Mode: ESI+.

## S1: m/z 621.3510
- 176.936 <3>
- 204.100 <6> C10H15NNaO2+
- 209.928 <2>
- 210.111 <2>
- 223.776 <3>
- 289.166 <3> C14H25O6+
- 306.169 <4>
- 312.729 <2>
- 396.250 <8> C23H35NNaO3+
- 398.230 <33> C22H33NNaO4+
- 603.341 <14> C34H48N2NaO6+ (H2O lost)
- 621.351 <100> C34H50N2NaO7+ precursor
What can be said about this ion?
C34H50N2NaO7+; most likely C34H50N2O7 as [M+Na]+. No structure assigned. Retention time: 4.2 min.

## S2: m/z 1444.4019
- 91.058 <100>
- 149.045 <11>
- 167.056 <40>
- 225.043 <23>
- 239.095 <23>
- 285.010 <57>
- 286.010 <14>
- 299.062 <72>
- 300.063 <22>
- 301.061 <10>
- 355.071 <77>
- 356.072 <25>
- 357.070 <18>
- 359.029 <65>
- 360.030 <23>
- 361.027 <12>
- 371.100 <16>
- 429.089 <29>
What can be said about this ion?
Reads as siloxane background ion. Retention time: 6.1 min.

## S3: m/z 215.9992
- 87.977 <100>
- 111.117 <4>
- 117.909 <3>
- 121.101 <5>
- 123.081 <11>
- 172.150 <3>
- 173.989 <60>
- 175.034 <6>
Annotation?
Mass differences fit C2H2O to 173.989. No formula scored well. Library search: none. Retention time: 6.2 min.

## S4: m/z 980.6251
- 84.045 <27> C4H6NO+
- 86.097 <100> C5H12N+
- 102.055 <20> C4H8NO2+
- 130.050 <16> C5H8NO3+
- 185.165 <50> C10H21N2O+
- 201.124 <37> C9H17N2O3+
- 213.160 <40> C11H21N2O2+
- 229.119 <24> C10H17N2O4+
- 231.171 <9> C11H23N2O3+
- 255.171 <9> C13H23N2O3+
- 282.182 <10> C14H24N3O3+
- 324.218 <27>
- 328.185 <31>
- 342.229 <28>
- 427.255 <15>
- 441.299 <12>
- 554.381 <8>
- 657.422 <28>
Which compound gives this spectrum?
Tentatively CC(C)CCCCCCC1CC(=O)NC(CCC(=O)O)C(=O)NC(CC(C)C)C(=O)NC(CC(C)C)C(=O)NC(C(C)C)C(=O)NC(CC(=O)O)C(=O)NC(CC(C)C)C(=O)NC(C(C)C)C(=O)O1 or a related isomer (C49H85N7O13, [M+H]+). Likely class: Peptidomimetics. Retention time: 5.6 min.

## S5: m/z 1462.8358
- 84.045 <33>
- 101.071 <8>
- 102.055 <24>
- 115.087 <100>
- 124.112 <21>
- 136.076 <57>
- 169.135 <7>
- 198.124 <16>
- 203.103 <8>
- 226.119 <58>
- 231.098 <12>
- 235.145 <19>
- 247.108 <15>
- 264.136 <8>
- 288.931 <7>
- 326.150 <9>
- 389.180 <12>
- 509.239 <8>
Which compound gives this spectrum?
Tentatively CCC(C)C1NC(=O)C(Cc2ccc(O)cc2)NC(=O)C(CCC(N)=O)NC(=O)C2CCCN2C(=O)C(C(C)C)NC(=O)C(CCC(=O)O)NC(=O)C(C(C)O)NC(=O)C(NC(=O)C(CCCN)NC(=O)C(CCC(=O)O)NC(=O)CCCCCCCCCCCC(C)C)Cc2ccc(cc2)OC1=O or a related isomer (C73H112N12O19, [M+H]+). The selected precursor is its M+1 isotope peak. Retention time: 5.1 min.

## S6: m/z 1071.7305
- 84.045 <19> C4H6NO+
- 86.097 <100> C5H12N+
- 102.055 <26> C4H8NO2+
- 185.165 <11> C10H21N2O+
- 199.181 <44> C11H23N2O+
- 201.124 <19> C9H17N2O3+
- 227.176 <53> C12H23N2O2+
- 229.119 <14>
- 240.233 <27> C15H30NO+
- 342.264 <28>
- 352.249 <13>
- 370.260 <94>
- 441.272 <34>
- 483.345 <63>
- 572.367 <10>
- 596.427 <51> C32H58N3O7+
- 685.451 <56>
- 695.494 <18>
Best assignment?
Tentatively CCC(C)CCCCCCCCC(O)CC(=O)NC(CCC(=O)O)C(=O)NC(CC(C)C)C(=O)NC(CC(C)C)C(=O)NC(C(=O)NC(CC(=O)O)C(=O)NC(CC(C)C)C(=O)NC(CC(C)C)C(=O)O)C(C)C or a related isomer (C53H95N7O14, [M+NH4]+). Retention time: 5.5 min.
Chance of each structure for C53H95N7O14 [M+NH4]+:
20% CCC(C)CCCCCCCCC(O)CC(=O)NC(CCC(=O)O)C(=O)NC(CC(C)C)C(=O)NC(CC(C)C)C(=O)NC(C(=O)NC(CC(=O)O)C(=O)NC(CC(C)C)C(=O)NC(CC(C)C)C(=O)O)C(C)C
10% CC(C)CCCCCCCCCC(O)CC(=O)NC(CCC(=O)O)C(=O)NC(CC(C)C)C(=O)NC(CC(C)C)C(=O)NC(C(=O)NC(CC(=O)O)C(=O)NC(CC(C)C)C(=O)NC(CC(C)C)C(=O)O)C(C)C
5% Gageostatin B, CCC(C)CC(C)CCCCCC(O)CC(=O)NC(CCC(=O)O)C(=O)NC(CC(C)C)C(=O)NC(CC(C)C)C(=O)NC(C(=O)NC(CC(=O)O)C(=O)NC(CC(C)C)C(=O)NC(CC(C)C)C(=O)O)C(C)C
65% something else

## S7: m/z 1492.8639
- 84.045 <33> C4H6NO+
- 86.096 <34> C5H12N+
- 87.100 <7>
- 91.907 <8>
- 102.055 <24> C4H8NO2+
- 115.087 <100> C5H11N2O+
- 124.112 <22> C8H14N+
- 125.115 <8>
- 136.076 <41> C8H10NO+
- 137.079 <11>
- 198.124 <14> C9H16N3O2+
- 199.126 <7>
- 226.119 <50> C10H16N3O3+
- 227.122 <21>
- 231.097 <9> C9H15N2O5+
- 247.108 <9> C13H15N2O3+
- 249.159 <14> C12H19N5O+•
- 250.162 <9> C7H20N7O3+
Which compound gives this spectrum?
C74H118N13O19+; most likely C74H114N12O19 as [M+NH4]+. No structure assigned. Likely class: Peptidomimetics. Retention time: 5.2 min.

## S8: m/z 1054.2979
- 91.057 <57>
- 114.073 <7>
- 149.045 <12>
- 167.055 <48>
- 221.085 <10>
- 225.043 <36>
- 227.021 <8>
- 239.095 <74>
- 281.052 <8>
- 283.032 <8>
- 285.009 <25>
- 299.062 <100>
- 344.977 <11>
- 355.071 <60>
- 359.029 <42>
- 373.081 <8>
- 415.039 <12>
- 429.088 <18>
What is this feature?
Reads as siloxane background ion. Retention time: 6.1 min.

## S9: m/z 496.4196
- 85.101 <16> C6H13+
- 89.060 <100>
- 97.101 <5> C7H13+
- 117.092 <4>
- 133.086 <52>
- 164.120 <3>
- 177.112 <11>
- 195.123 <4>
- 283.177 <15> C12H27O7+
- 285.279 <9>
- 479.397 <19> C26H55O7+ (NH3 lost)
Identity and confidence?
Tentatively 3,6,9,12,15,18-Hexaoxadotriacontan-1-ol, CCCCCCCCCCCCCCOCCOCCOCCOCCOCCOCCO or a related isomer (C26H54O7, [M+NH4]+). Likely class: Organooxygen compounds. Retention time: 5.7 min.
Chance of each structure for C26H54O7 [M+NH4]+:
56% 3,6,9,12,15,18-Hexaoxadotriacontan-1-ol, CCCCCCCCCCCCCCOCCOCCOCCOCCOCCOCCO
44% something else

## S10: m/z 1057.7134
- 84.045 <17> C4H6NO+
- 86.097 <100> C5H12N+
- 102.055 <33> C4H8NO2+
- 185.165 <12> C10H21N2O+
- 199.180 <35> C11H23N2O+
- 201.124 <26> C9H17N2O3+
- 226.216 <18> C14H28NO+
- 227.176 <41> C12H23N2O2+
- 229.119 <10>
- 328.188 <12>
- 328.249 <15>
- 356.244 <91>
- 370.260 <34>
- 441.271 <36>
- 469.329 <54>
- 582.410 <49>
- 681.478 <19>
- 685.450 <35>
Best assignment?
Tentatively CCCCCCCCCCCC(O)CC(=O)NC(CCC(=O)O)C(=O)NC(CC(C)C)C(=O)NC(CC(C)C)C(=O)NC(C(=O)NC(CC(=O)O)C(=O)NC(CC(C)C)C(=O)NC(CC(C)C)C(=O)O)C(C)C or a related isomer (C52H93N7O14, [M+NH4]+). Retention time: 5.5 min.
Chance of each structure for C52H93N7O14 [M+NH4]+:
10% CC(C)CCCCCCCCC(O)CC(=O)NC(CCC(=O)O)C(=O)NC(CC(C)C)C(=O)NC(CC(C)C)C(=O)NC(C(=O)NC(CC(=O)O)C(=O)NC(CC(C)C)C(=O)NC(CC(C)C)C(=O)O)C(C)C
6% CCCCCCCCCCCC(O)CC(=O)NC(CCC(=O)O)C(=O)NC(CC(C)C)C(=O)NC(CC(C)C)C(=O)NC(C(=O)NC(CC(=O)O)C(=O)NC(CC(C)C)C(=O)NC(CC(C)C)C(=O)O)C(C)C
4% Gageostatin A, CCC(C)CCCCCCCC(O)CC(=O)NC(CCC(=O)O)C(=O)NC(CC(C)C)C(=O)NC(CC(C)C)C(=O)NC(C(=O)NC(CC(=O)O)C(=O)NC(CC(C)C)C(=O)NC(CC(C)C)C(=O)O)C(C)C
80% something else

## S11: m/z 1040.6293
- 84.045 <28> C4H6NO+
- 86.097 <100> C5H12N+
- 102.055 <19> C4H8NO2+
- 104.053 <27>
- 130.050 <12> C5H8NO3+
- 172.116 <15>
- 185.165 <18> C10H21N2O+
- 199.180 <17> C11H23N2O+
- 201.124 <24> C9H17N2O3+
- 217.137 <34>
- 227.176 <14> C12H23N2O2+
- 229.119 <19>
- 245.132 <19> C19H17+
- 328.187 <16>
- 338.233 <23>
- 356.243 <21>
- 459.228 <14>
- 703.408 <20>
Identity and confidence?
Best ion formula, uncertain: C52H87N7NaO13+. This ion alone may not settle the call. Retention time: 5.6 min.

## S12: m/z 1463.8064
- 84.045 <48> C4H6NO+
- 86.097 <10> C5H12N+
- 91.901 <9>
- 91.907 <19>
- 96.081 <9> C6H10N+
- 101.071 <16> C4H9N2O+
- 102.055 <31> C4H8NO2+
- 115.087 <100> C5H11N2O+
- 136.076 <47> C8H10NO+
- 141.102 <17> C7H13N2O+
- 198.124 <14> C9H16N3O2+
- 202.085 <11> C10H10N4O+•
- 226.119 <81> C10H16N3O3+
- 235.144 <15> C13H19N2O2+
- 243.113 <11> C14H15N2O2+
- 264.134 <10> C13H18N3O3+
- 344.163 <9>
- 389.180 <11>
Which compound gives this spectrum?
Tentatively CCCCCCCCCCCC(C)CC(O)C(=O)NC(CCC(=O)O)C(=O)NC(CCCN)C(=O)NC1Cc2ccc(cc2)OC(=O)C(C(C)CC)NC(=O)C(Cc2ccc(O)cc2)NC(=O)C(CCC(N)=O)NC(=O)C2CCCN2C(=O)C(C)NC(=O)C(CCC(=O)O)NC(=O)C(C(C)O)NC1=O or a related isomer (C72H110N12O20, [M+H]+). Retention time: 5.0 min.
Chance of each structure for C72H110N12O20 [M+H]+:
30% Plipistatin, CCCCCCCCCCCCCC(O)CC(=O)NC(CCC(=O)O)C(=O)NC(CCCN)C(=O)NC1Cc2ccc(cc2)OC(=O)C(C(C)CC)NC(=O)C(Cc2ccc(O)cc2)NC(=O)C(CCC(N)=O)NC(=O)C2CCCN2C(=O)C(C)NC(=O)C(CCC(=O)O)NC(=O)C(C(C)O)NC1=O
5% CCCCCCCCCCCC(C)CC(O)C(=O)NC(CCC(=O)O)C(=O)NC(CCCN)C(=O)NC1Cc2ccc(cc2)OC(=O)C(C(C)CC)NC(=O)C(Cc2ccc(O)cc2)NC(=O)C(CCC(N)=O)NC(=O)C2CCCN2C(=O)C(C)NC(=O)C(CCC(=O)O)NC(=O)C(C(C)O)NC1=O
4% SNA-60-367-2, CCC(C)C1N=C(O)C(Cc2ccc(O)cc2)N=C(O)C(CCC(N)=O)N=C(O)C2CCCN2C(=O)C(C)N=C(O)C(CCC(=O)O)N=C(O)C(C(C)O)N=C(O)C(NC(=O)C(CCCN)NC(=O)C(CCC(=O)O)NC(=O)CC(O)CCCCCCCCCCC(C)C)Cc2ccc(cc2)OC1=O
3% CCCCCCCCCCCCCC(O)CC(=O)N(C(CCCN)C(=O)NC(=O)C(N)CCC(=O)O)C1Cc2ccc(cc2)OC(=O)C(C(C)CC)NC(=O)C(Cc2ccc(O)cc2)NC(=O)C(CCC(N)=O)NC(=O)C2CCCN2C(=O)C(C)NC(=O)C(CCC(=O)O)NC(=O)C(C(C)O)NC1=O
58% something else

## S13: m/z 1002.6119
- 84.039 <4>
- 89.092 <4>
- 91.904 <8>
- 142.883 <5>
- 269.291 <4>
- 306.049 <5>
- 306.216 <10> C15H29N3NaO2+
- 377.253 <15>
- 449.239 <7>
- 467.248 <11>
- 544.023 <5>
- 629.422 <7>
- 700.461 <5>
- 772.439 <6>
- 1002.610 <100> C49H85N7NaO13+ precursor
Best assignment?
Tentatively CC(C)CCCCCCC1CC(=O)NC(CCC(=O)O)C(=O)NC(CC(C)C)C(=O)NC(CC(C)C)C(=O)NC(C(C)C)C(=O)NC(CC(=O)O)C(=O)NC(CC(C)C)C(=O)NC(C(C)C)C(=O)O1 or a related isomer (C49H85N7O13, [M+Na]+). This ion alone may not settle the call. Retention time: 5.6 min.

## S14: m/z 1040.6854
- 84.045 <20> C4H6NO+
- 86.097 <100> C5H12N+
- 102.055 <24> C4H8NO2+
- 185.165 <10> C10H21N2O+
- 199.181 <34> C11H23N2O+
- 201.124 <21> C9H17N2O3+
- 226.217 <23> C14H28NO+
- 227.176 <41> C12H23N2O2+
- 229.120 <14>
- 328.187 <14>
- 328.248 <19> C18H34NO4+
- 356.244 <93>
- 370.260 <10>
- 441.272 <29>
- 469.328 <60>
- 582.411 <40>
- 681.477 <12>
- 685.450 <37>
Which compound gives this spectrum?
Tentatively CCCCCCCCCCCC(O)CC(=O)NC(CCC(=O)O)C(=O)NC(CC(C)C)C(=O)NC(CC(C)C)C(=O)NC(C(=O)NC(CC(=O)O)C(=O)NC(CC(C)C)C(=O)NC(CC(C)C)C(=O)O)C(C)C or a related isomer (C52H93N7O14, [M+H]+). Retention time: 5.4 min.
Chance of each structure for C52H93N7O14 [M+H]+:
14% CC(C)CCCCCCCCC(O)CC(=O)NC(CCC(=O)O)C(=O)NC(CC(C)C)C(=O)NC(CC(C)C)C(=O)NC(C(=O)NC(CC(=O)O)C(=O)NC(CC(C)C)C(=O)NC(CC(C)C)C(=O)O)C(C)C
8% Gageostatin A, CCC(C)CCCCCCCC(O)CC(=O)NC(CCC(=O)O)C(=O)NC(CC(C)C)C(=O)NC(CC(C)C)C(=O)NC(C(=O)NC(CC(=O)O)C(=O)NC(CC(C)C)C(=O)NC(CC(C)C)C(=O)O)C(C)C
7% CCCCCCCCCCCC(O)CC(=O)NC(CCC(=O)O)C(=O)NC(CC(C)C)C(=O)NC(CC(C)C)C(=O)NC(C(=O)NC(CC(=O)O)C(=O)NC(CC(C)C)C(=O)NC(CC(C)C)C(=O)O)C(C)C
71% something else

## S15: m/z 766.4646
- 91.906 <2>
- 110.107 <1>
- 118.005 <1>
- 198.974 <2>
- 363.143 <2> C15H19N6O5+
- 425.202 <1>
- 450.131 <2> C26H18N4O4+•
- 468.145 <3> C26H20N4O5+•
- 469.125 <4> C24H17N6O5+
- 471.148 <1>
- 486.152 <13> C24H20N7O5+
- 487.136 <3>
- 542.214 <6> C28H28N7O5+
- 598.279 <3> C32H36N7O5+
- 599.266 <3>
- 654.339 <16> C36H44N7O5+
- 711.384 <4>
- 766.466 <100> C44H60N7O5+ precursor
What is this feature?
Likely Iscotrizinol, CCCCC(CC)COC(=O)c1ccc(Nc2nc(Nc3ccc(C(=O)NC(C)(C)C)cc3)nc(Nc3ccc(C(=O)OCC(CC)CCCC)cc3)n2)cc1 (C44H59N7O5, [M+H]+). Retention time: 6.2 min.
Chance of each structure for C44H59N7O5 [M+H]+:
82% Iscotrizinol, CCCCC(CC)COC(=O)c1ccc(Nc2nc(Nc3ccc(C(=O)NC(C)(C)C)cc3)nc(Nc3ccc(C(=O)OCC(CC)CCCC)cc3)n2)cc1
18% something else

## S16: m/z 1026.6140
- 84.045 <25> C4H6NO+
- 86.097 <100> C5H12N+
- 102.055 <18> C4H8NO2+
- 104.053 <20> C4H10NS+
- 130.050 <12> C5H8NO3+
- 185.165 <10> C10H21N2O+
- 199.181 <24> C11H23N2O+
- 201.123 <27> C9H17N2O3+
- 217.138 <24> C10H21N2OS+
- 227.176 <21> C12H23N2O2+
- 229.119 <14>
- 245.133 <15>
- 324.218 <10>
- 328.188 <15>
- 338.234 <15>
- 342.233 <10> C16H32N5OS+
- 356.244 <19>
- 689.392 <13>
What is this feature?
C50H88N7O13S+; most likely C50H87N7O13S as [M+H]+. No structure assigned. Retention time: 5.6 min.

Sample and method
Organism: Bacillus subtilis
MS platform: Q Exactive
Study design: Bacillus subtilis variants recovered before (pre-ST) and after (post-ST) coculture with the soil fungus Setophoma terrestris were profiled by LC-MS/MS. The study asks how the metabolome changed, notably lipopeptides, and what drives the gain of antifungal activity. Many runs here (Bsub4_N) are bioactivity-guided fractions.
Title: Bacillus-Fungus interaction IV
